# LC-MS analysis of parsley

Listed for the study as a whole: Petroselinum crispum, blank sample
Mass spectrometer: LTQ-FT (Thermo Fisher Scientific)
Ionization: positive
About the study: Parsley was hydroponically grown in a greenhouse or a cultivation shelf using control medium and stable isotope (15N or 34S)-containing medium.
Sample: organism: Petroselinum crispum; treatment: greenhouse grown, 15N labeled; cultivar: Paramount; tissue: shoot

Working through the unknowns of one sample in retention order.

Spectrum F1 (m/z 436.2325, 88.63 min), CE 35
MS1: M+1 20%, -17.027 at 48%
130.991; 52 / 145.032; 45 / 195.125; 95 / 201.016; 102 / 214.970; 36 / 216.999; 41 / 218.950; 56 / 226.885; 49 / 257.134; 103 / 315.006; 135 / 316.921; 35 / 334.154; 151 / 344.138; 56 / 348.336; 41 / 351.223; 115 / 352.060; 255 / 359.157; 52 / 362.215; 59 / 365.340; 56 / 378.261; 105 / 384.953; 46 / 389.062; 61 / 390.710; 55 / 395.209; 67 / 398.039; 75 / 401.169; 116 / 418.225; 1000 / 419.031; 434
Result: Best ion formula, uncertain: C23H34NO7+. Some main peaks are unassigned, so the spectrum may be mixed.

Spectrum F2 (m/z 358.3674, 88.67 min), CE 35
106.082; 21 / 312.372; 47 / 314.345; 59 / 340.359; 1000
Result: Best ion formula, uncertain: C22H48NO2+. This scan alone may not settle the call.

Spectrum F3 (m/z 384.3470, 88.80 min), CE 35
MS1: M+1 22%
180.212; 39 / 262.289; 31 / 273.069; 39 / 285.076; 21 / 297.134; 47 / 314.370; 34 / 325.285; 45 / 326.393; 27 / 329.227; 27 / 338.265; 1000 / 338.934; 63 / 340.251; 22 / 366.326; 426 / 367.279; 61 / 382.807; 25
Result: Best ion formula, uncertain: C23H46NO3+. Some main peaks are unassigned, so the spectrum may be mixed.

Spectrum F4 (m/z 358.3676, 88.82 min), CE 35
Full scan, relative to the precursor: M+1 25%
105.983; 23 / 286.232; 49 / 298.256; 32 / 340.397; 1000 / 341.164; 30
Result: Best ion formula, uncertain: C22H48NO2+. Some main peaks are unassigned, so the spectrum may be mixed.

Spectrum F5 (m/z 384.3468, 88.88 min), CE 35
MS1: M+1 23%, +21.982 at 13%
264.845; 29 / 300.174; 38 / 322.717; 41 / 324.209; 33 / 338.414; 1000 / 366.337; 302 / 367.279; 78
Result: Best ion formula, uncertain: C23H46NO3+. Some main peaks are unassigned, so the spectrum may be mixed.

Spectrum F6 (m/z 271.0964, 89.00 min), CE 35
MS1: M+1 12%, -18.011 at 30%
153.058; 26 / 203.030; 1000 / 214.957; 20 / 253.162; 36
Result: The ion is C16H15O4+. This scan alone may not settle the call. Some main peaks are unassigned, so the spectrum may be mixed.

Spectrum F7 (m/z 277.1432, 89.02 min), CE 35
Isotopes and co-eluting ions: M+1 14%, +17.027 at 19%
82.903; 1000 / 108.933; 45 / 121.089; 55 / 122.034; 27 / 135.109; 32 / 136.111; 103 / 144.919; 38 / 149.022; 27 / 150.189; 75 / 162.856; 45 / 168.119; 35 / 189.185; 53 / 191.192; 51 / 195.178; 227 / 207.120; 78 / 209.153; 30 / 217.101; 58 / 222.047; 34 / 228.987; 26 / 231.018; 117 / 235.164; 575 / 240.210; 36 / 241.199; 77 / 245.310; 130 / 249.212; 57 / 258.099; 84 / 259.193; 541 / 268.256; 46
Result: Best ion formula, uncertain: C16H21O4+. Another ion of the same compound would help confirm this. Some main peaks are unassigned, so the spectrum may be mixed.

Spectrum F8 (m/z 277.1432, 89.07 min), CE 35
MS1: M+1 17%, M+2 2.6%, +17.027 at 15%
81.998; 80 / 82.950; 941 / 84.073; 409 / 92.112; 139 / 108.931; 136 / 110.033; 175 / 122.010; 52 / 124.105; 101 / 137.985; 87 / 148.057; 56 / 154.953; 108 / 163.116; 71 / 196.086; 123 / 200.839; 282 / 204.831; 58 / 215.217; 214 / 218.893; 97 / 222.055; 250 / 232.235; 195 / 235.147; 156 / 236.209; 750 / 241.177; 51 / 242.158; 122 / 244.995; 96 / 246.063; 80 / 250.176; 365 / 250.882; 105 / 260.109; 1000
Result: Best ion formula, uncertain: C16H21O4+. Another ion of the same compound would help confirm this. Some main peaks are unassigned, so the spectrum may be mixed.

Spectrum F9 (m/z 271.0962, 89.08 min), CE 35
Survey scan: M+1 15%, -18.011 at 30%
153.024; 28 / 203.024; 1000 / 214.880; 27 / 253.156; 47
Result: The ion is C16H15O4+. This scan alone may not settle the call. Some main peaks are unassigned, so the spectrum may be mixed.

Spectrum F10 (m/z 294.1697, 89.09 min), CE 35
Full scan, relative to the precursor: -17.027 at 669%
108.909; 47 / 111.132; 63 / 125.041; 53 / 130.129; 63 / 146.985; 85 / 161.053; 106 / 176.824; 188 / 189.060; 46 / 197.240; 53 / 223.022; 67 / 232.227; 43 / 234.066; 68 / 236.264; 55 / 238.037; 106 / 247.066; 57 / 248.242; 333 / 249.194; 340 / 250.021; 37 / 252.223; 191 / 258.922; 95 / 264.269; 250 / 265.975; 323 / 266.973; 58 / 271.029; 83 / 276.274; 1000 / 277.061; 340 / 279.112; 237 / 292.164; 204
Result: The ion is C16H24NO4+. This scan alone may not settle the call. Some main peaks are unassigned, so the spectrum may be mixed.

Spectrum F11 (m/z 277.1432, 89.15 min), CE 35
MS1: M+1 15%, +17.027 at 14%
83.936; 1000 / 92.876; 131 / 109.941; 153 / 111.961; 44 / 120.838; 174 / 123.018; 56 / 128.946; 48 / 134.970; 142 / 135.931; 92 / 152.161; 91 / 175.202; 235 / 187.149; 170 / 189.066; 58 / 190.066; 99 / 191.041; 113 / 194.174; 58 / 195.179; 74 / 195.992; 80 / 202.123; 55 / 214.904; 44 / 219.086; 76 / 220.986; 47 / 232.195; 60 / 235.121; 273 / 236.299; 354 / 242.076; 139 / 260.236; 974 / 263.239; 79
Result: Best ion formula, uncertain: C16H21O4+. Another ion of the same compound would help confirm this. Some main peaks are unassigned, so the spectrum may be mixed.

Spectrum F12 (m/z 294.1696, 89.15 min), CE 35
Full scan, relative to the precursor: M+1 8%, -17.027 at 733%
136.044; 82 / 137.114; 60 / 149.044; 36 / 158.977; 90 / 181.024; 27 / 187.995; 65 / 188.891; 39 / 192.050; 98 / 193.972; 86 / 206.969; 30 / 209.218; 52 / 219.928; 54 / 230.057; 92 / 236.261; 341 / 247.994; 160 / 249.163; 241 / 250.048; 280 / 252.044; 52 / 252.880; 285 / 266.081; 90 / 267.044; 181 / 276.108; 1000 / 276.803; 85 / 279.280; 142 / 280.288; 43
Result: The ion is C16H24NO4+. This scan alone may not settle the call. Some main peaks are unassigned, so the spectrum may be mixed.

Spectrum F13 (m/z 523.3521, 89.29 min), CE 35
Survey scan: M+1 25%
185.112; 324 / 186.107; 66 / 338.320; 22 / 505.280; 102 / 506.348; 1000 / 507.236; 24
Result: Formula candidates: C24H51N4O6S+ (score 0.26, explains 69%).

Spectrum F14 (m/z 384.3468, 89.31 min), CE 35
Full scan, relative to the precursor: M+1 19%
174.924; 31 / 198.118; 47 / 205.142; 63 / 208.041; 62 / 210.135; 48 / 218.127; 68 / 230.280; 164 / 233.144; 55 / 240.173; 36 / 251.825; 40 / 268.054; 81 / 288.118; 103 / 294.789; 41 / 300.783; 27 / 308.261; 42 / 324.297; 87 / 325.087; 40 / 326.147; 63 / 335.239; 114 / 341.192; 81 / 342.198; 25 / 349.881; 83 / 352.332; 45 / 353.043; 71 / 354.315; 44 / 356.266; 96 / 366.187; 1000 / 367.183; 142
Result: Best ion formula, uncertain: C23H46NO3+. This scan alone may not settle the call. Some main peaks are unassigned, so the spectrum may be mixed.

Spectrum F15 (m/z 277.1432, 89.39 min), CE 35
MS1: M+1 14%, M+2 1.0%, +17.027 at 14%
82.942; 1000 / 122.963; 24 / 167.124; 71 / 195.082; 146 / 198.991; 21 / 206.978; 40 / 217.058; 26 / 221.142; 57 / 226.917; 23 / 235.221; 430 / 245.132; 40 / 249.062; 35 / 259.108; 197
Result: Best ion formula, uncertain: C16H21O4+. Another ion of the same compound would help confirm this. Some main peaks are unassigned, so the spectrum may be mixed.

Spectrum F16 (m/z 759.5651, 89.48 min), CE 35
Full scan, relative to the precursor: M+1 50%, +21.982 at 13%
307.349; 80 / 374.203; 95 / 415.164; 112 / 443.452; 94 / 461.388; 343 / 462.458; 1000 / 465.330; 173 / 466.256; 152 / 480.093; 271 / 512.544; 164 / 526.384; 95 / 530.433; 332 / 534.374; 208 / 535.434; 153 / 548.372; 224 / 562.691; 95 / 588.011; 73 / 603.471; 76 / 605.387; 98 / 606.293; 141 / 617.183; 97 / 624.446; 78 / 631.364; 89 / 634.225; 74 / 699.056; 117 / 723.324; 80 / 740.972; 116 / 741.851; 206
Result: Best ion formula, uncertain: C41H80N2O8P+.

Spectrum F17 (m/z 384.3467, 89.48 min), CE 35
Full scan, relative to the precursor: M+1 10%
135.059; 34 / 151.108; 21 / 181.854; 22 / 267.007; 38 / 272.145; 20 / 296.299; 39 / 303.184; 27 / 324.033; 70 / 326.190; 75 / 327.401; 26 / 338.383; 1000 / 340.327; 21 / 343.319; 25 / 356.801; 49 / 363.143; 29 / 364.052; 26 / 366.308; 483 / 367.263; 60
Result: Best ion formula, uncertain: C23H46NO3+. Some main peaks are unassigned, so the spectrum may be mixed.

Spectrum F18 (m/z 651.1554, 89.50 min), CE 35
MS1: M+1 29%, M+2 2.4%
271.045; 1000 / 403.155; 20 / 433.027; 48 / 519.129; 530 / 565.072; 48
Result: Formula candidates: C21H37N2O17P2+ (score 0.39, explains 90%).

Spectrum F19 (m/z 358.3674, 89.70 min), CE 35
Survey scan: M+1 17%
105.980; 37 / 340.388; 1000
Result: Best ion formula, uncertain: C22H48NO2+. Some main peaks are unassigned, so the spectrum may be mixed.
